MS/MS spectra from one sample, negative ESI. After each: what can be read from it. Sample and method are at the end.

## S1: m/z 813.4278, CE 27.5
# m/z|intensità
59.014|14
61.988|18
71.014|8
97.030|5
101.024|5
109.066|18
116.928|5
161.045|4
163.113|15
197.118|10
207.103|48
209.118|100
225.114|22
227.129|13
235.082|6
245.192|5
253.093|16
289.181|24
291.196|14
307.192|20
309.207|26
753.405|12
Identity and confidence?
Best ion formula, uncertain: C41H65O16-.
Annotated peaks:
59.014 C2H3O2-
71.014 C3H3O2-
97.030 C5H5O2-
101.024 C4H5O3-
109.066 C7H9O-
161.045 C6H9O5-
163.113 C11H15O-
197.118 C11H17O3-
207.103 C12H15O3-
209.118 C12H17O3-
225.114 C12H17O4-
227.129 C12H19O4-
235.082 C9H15O7-
253.093 C9H17O8-
289.181 C18H25O3-
291.196 C18H27O3-
307.192 C18H27O4-
309.207 C18H29O4-
753.405 C39H61O14- (C2H4O2 lost)

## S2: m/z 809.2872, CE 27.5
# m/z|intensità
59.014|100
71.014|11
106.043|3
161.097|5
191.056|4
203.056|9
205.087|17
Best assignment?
Small ions: 71.014 C3H3O2-, 59.014 C2H3O2-.

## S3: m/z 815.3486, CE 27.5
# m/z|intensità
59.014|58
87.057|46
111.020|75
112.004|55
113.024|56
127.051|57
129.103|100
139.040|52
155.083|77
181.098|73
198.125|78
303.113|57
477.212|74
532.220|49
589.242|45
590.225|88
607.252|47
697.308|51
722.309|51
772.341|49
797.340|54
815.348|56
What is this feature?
Precursor loses H2O to 797.340, HNCO to 772.341. Small ions: 155.083 C7H11N2O2-, 139.040 C7H7O3-, 129.103 C6H13N2O-, 127.051 C5H7N2O2-, 113.024 C5H5O3-, 112.004 C4H2NO3-, 111.020 C4H3N2O2-, 87.057 C3H7N2O-, 59.014 C2H3O2-. Possible markers: 113.024 (hexuronic acid or hexose fragment).

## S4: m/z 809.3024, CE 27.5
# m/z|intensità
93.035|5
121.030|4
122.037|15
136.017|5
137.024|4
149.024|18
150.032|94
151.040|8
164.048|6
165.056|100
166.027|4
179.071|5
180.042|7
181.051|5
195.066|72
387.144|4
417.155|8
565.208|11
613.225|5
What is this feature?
[M-H]- of C42H50O16; a weak lead is COc1cc(C(O)C(CO)Oc2c(OC)cc(C3OCC4C(c5cc(OC)c(OC(CO)C(O)c6ccc(O)c(OC)c6)c(OC)c5)OCC34)cc2OC)ccc1O or something close to it.
Candidates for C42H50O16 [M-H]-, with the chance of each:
0.17 COc1cc(C(O)C(CO)Oc2c(OC)cc(C3OCC4C(c5cc(OC)c(OC(CO)C(O)c6ccc(O)c(OC)c6)c(OC)c5)OCC34)cc2OC)ccc1O
0.08 COc1cc(C(O)C(CO)Oc2ccc(C(O)C(CO)Oc3c(OC)cc(C4OCC5C(c6cc(OC)c(O)c(OC)c6)OCC45)cc3OC)cc2OC)ccc1O
0.03 COc1cc(C(O)C(CO)Oc2c(OC)cc(C3OCC4C(c5cc(OC)c(OC(CO)C(O)c6cccc(O)c6OC)c(OC)c5)OCC34)cc2OC)ccc1O
0.72 something else
Annotated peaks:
93.035 C6H5O-
121.030 C7H5O2-
122.037 C7H6O2-•
137.024 C7H5O3-
149.024 C8H5O3-
150.032 C8H6O3-•
151.040 C8H7O3-
165.056 C9H9O3-
179.071 C10H11O3-
181.051 C9H9O4-
195.066 C10H11O4-
387.144 C21H23O7-
417.155 C22H25O8-
565.208 C31H33O10-
613.225 C39H33O7- (C3H16O9 lost)

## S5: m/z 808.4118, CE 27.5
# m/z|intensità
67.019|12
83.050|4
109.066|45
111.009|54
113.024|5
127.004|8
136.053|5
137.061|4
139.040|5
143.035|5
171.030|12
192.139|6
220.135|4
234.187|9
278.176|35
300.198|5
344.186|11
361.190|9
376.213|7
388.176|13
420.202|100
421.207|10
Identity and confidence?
Small ions: 171.030 C7H7O5-, 127.004 C5H3O4-, 111.009 C5H3O3-, 109.066 C7H9O-, 67.019 C4H3O-.

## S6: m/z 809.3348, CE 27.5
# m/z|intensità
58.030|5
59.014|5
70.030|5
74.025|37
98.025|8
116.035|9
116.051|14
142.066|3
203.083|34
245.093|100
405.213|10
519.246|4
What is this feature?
Small ions: 116.051 C8H6N-, 116.035 C4H6NO3-, 98.025 C4H4NO2-, 74.025 C2H4NO2-, 58.030 C2H4NO-. Possible markers: 74.025 (glycinate).

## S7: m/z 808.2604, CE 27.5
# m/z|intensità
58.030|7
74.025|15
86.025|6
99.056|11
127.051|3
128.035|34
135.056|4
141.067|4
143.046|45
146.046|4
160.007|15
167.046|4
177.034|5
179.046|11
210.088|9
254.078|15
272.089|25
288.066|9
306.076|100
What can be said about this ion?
Small ions: 143.046 C5H7N2O3-, 128.035 C5H6NO3-, 99.056 C4H7N2O-, 86.025 C3H4NO2-, 74.025 C2H4NO2-, 58.030 C2H4NO-.

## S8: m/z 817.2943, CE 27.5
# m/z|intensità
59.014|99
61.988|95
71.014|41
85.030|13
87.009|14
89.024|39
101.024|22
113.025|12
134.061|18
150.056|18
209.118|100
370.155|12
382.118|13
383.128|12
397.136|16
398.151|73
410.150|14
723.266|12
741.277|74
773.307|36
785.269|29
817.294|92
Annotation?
Precursor loses CH4O to 785.269, CO2 to 773.307. Small ions: 113.025 C5H5O3-, 101.024 C4H5O3-, 89.024 C3H5O3-, 87.009 C3H3O3-, 85.030 C4H5O2-, 71.014 C3H3O2-, 59.014 C2H3O2-. Possible markers: 89.024 (lactate).

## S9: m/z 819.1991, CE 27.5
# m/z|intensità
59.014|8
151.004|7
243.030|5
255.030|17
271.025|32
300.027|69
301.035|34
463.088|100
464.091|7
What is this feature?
Likely formula C37H40O21 ([M-H]-, ion C37H39O21-).
Annotated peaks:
59.014 C2H3O2-
243.030 C13H7O5-
300.027 C15H8O7-•
301.035 C15H9O7-
463.088 C21H19O12-

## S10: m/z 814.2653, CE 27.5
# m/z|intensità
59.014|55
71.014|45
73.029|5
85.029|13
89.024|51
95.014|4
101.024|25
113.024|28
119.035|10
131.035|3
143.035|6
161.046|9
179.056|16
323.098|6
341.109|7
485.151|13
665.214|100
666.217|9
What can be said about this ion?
Small ions: 161.046 C6H9O5-, 143.035 C6H7O4-, 119.035 C4H7O4-, 113.024 C5H5O3-, 101.024 C4H5O3-, 89.024 C3H5O3-, 85.029 C4H5O2-, 73.029 C3H5O2-, 71.014 C3H3O2-, 59.014 C2H3O2-. Possible markers: 113.024 (hexuronic acid or hexose fragment), 89.024 (lactate).

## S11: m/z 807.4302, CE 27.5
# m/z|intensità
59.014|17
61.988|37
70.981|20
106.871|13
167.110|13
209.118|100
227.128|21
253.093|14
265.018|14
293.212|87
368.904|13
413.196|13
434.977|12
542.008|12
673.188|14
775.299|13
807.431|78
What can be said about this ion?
Best ion formula, uncertain: C39H68O15P-.
Annotated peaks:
59.014 C2H3O2-
209.118 C12H17O3-
253.093 C9H17O8-
293.212 C18H29O3-
807.431 C39H68O15P- (precursor)

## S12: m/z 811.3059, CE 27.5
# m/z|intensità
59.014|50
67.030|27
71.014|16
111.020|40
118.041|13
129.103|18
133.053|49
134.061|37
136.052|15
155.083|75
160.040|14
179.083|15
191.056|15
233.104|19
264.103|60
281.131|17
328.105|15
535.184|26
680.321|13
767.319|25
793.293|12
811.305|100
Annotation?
Small ions: 155.083 C7H11N2O2-, 129.103 C6H13N2O-, 118.041 C6H4N3-, 111.020 C4H3N2O2-, 71.014 C3H3O2-, 67.030 C3H3N2-, 59.014 C2H3O2-.

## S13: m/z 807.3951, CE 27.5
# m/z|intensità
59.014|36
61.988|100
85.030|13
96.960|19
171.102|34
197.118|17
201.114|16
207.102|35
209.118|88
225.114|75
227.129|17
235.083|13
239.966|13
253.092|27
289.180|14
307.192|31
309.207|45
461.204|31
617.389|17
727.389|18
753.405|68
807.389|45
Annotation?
Small ions: 171.102 C9H15O3-, 85.030 C4H5O2-, 59.014 C2H3O2-.

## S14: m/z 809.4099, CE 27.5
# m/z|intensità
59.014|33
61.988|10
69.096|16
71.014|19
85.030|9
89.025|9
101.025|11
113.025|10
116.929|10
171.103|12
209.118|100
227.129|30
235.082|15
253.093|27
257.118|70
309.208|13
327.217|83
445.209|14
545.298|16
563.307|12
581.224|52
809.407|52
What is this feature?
Small ions: 171.103 C9H15O3-, 113.025 C5H5O3-, 101.025 C4H5O3-, 89.025 C3H5O3-, 85.030 C4H5O2-, 71.014 C3H3O2-, 59.014 C2H3O2-.

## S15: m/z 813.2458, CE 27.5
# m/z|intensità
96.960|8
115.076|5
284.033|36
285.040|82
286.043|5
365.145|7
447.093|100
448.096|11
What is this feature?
Best ion formula, uncertain: C36H45O21-.
Annotated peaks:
115.076 C6H11O2-
284.033 C15H8O6-•
285.040 C15H9O6-
365.145 C15H25O10-
447.093 C21H19O11-

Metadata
Species named by the depositors: Stemona japonica
Instrument: Q Exactive
Title: Reference metabolome of Stemona japonica, several tissues, redundant spectra removed
